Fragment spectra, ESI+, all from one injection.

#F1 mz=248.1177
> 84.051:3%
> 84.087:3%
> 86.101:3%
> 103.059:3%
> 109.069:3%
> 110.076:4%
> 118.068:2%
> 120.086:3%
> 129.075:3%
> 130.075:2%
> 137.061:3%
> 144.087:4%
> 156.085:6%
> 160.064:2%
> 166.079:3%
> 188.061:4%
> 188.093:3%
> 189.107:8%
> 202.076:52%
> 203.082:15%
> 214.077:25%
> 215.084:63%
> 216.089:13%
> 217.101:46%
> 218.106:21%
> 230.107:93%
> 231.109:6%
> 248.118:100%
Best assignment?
Losses from the precursor: H2O to 230.107, C2H6O to 202.076. Eluted at 2.5 min.

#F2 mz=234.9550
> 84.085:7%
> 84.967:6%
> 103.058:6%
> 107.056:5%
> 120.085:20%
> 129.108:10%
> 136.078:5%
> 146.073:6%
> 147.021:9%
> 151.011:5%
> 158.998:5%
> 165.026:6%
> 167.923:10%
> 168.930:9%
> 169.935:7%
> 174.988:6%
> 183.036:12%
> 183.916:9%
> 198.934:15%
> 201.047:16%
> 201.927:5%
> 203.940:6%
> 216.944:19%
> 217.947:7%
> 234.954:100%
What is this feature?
Reads as inorganic or metal-containing ion. A better scan would help confirm this. Eluted at 2.5 min.

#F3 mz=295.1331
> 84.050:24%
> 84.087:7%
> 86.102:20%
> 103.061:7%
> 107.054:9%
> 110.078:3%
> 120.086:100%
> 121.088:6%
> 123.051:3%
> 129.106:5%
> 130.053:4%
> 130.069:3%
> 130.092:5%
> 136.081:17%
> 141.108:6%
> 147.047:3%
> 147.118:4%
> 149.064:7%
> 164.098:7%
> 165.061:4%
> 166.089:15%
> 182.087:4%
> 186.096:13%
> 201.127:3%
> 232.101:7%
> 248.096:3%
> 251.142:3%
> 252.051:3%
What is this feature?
Tentative composition C14H19N2O5+. A better scan would help confirm this. Eluted at 2.6 min.

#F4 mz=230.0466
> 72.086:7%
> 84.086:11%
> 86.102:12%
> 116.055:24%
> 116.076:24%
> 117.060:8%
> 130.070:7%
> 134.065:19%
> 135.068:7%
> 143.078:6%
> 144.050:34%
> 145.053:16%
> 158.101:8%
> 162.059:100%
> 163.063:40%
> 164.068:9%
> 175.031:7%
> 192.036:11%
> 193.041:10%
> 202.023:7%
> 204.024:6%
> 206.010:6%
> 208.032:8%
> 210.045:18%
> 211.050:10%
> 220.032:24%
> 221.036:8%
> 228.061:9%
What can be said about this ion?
Likely formula C7H13NO4S ([M+Na]+, ion C7H13NNaO4S+). This ion alone may not settle the call. Eluted at 2.6 min.
Assigned peaks: 116.055 C5H10NS+; 134.065 C5H12NOS+ (C2HNaO3 lost); 144.050 C6H10NOS+ (CH3NaO3 lost); 162.059 C6H12NO2S+ (CHNaO2 lost)

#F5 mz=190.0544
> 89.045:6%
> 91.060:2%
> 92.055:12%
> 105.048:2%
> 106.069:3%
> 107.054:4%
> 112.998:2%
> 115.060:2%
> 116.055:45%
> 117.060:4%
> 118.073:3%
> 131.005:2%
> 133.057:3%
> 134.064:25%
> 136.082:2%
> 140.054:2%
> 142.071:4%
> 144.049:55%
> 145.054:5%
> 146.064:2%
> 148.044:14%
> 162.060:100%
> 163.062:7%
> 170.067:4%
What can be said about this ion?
Reads as metal adduct ion. Eluted at 2.6 min.

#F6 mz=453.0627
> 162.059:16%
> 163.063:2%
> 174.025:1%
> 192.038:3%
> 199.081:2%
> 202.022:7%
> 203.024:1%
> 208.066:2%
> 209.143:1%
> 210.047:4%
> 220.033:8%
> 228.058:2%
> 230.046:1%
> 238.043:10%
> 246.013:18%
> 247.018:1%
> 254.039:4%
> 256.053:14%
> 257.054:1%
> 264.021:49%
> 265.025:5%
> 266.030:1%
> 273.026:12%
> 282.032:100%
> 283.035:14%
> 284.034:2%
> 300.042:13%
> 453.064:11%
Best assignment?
Candidate ion formulas, none certain: C18H17N2O10S+ (100% of fragment height). Eluted at 2.7 min.

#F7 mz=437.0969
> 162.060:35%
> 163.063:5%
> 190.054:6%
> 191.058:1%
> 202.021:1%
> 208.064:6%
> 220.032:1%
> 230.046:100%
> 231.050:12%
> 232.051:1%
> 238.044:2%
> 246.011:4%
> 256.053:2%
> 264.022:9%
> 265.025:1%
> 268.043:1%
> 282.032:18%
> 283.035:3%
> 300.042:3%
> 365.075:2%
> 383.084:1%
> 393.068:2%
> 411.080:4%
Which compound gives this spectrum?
Tentative composition C20H18N2NaO8+. Eluted at 2.7 min.
Assigned peaks: 230.046 C12H8NO4+; 411.080 C18H16N2NaO8+ (C2H2 lost)

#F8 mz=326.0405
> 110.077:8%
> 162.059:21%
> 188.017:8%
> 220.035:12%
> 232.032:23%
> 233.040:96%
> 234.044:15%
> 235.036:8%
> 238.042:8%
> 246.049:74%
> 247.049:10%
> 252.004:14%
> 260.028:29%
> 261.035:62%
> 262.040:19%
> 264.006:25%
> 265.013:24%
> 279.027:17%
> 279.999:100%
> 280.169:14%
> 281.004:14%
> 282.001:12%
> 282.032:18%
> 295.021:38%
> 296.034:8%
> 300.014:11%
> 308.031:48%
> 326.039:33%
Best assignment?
Composition C11H12N5O3S2+; not identified further. Eluted at 2.7 min.

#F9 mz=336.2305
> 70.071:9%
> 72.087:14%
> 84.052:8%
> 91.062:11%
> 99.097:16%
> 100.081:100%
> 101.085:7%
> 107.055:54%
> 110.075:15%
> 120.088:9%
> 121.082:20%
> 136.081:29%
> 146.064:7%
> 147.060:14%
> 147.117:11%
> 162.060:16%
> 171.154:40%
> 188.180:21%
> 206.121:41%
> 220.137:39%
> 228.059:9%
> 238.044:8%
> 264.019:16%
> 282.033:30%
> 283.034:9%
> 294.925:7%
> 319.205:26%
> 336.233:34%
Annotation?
Composition C18H30N3O3+; not identified further. A better scan would help confirm this. Much of the strong signal is not assigned to this ion. Eluted at 2.8 min.

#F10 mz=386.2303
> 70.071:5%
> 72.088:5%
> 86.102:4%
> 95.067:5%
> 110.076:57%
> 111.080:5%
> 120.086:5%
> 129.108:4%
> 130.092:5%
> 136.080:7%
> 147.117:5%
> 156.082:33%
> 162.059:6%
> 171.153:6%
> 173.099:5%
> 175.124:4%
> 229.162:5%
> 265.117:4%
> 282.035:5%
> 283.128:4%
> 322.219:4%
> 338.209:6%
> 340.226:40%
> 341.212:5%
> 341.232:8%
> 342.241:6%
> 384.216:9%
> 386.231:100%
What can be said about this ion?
Tentative composition C18H32N3O6+. A better scan would help confirm this. Eluted at 2.8 min.

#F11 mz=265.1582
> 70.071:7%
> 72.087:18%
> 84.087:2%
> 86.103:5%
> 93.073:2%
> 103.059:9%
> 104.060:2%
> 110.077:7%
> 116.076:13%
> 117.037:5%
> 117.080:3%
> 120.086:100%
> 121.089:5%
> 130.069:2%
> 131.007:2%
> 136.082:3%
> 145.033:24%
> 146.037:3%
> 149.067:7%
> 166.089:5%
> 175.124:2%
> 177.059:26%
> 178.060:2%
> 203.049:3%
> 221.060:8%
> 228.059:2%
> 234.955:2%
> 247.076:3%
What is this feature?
Likely formula C14H20N2O3 ([M+H]+, ion C14H21N2O3+). Much of the strong signal is not assigned to this ion. Eluted at 2.8 min.

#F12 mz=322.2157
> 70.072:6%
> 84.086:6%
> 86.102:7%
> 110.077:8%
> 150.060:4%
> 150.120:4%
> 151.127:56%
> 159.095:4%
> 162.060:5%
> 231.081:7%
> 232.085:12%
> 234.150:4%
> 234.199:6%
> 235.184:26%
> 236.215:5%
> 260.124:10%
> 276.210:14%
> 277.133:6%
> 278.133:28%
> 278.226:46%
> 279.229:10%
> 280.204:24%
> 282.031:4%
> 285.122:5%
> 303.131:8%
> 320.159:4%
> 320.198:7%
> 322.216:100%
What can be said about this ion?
Losses from the precursor: C2H2O to 280.204, CO2 to 278.226, CH2O2 to 276.210. Eluted at 2.8 min.

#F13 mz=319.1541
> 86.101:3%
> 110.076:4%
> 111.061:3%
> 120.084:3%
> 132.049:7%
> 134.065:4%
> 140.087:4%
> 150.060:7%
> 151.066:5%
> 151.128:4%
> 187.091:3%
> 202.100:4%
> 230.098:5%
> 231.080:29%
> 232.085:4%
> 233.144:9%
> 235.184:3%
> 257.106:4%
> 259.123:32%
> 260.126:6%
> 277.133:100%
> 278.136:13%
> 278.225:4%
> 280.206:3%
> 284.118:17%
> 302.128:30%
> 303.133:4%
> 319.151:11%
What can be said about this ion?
Tentative composition C14H19N6O3+. A better scan would help confirm this. Eluted at 2.9 min.
Assigned peaks: 259.123 C13H15N4O2+ (CH4N2O lost); 277.133 C13H17N4O3+ (CH2N2 lost); 284.118 C14H14N5O2+ (H2O + NH3 lost); 302.128 C14H16N5O3+ (NH3 lost); 319.151 C14H19N6O3+ (precursor)

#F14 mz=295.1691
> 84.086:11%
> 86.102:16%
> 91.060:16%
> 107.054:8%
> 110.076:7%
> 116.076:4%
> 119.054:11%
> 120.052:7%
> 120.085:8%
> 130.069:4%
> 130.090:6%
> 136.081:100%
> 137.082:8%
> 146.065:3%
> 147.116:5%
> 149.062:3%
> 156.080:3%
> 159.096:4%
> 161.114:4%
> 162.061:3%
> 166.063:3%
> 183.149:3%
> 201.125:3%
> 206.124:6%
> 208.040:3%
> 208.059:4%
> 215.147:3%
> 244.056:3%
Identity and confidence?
Tentative composition C15H23N2O4+. A better scan would help confirm this. Much of the strong signal is not assigned to this ion. Eluted at 2.9 min.

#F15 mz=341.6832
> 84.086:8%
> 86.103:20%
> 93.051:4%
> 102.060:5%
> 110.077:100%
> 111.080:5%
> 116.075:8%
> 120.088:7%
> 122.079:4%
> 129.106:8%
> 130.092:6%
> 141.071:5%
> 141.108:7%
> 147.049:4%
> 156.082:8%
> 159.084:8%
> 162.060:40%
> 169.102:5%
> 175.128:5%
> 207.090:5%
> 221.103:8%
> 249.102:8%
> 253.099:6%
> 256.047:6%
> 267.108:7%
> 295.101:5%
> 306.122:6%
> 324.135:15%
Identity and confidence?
No confident match or formula. Eluted at 2.9 min.

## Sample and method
Organism or sample type: Mus musculus
Acquired on: impact
Treatment: uninfected control
Time: day 3 post-infection
Health: healthy
Latitude and longitude as deposited: 32.84 N, 117.26 W
Infection phase: post
Material: feces
Extract: 50% methanol
Method: LC-MS C18 positive ESI, maXis Impact
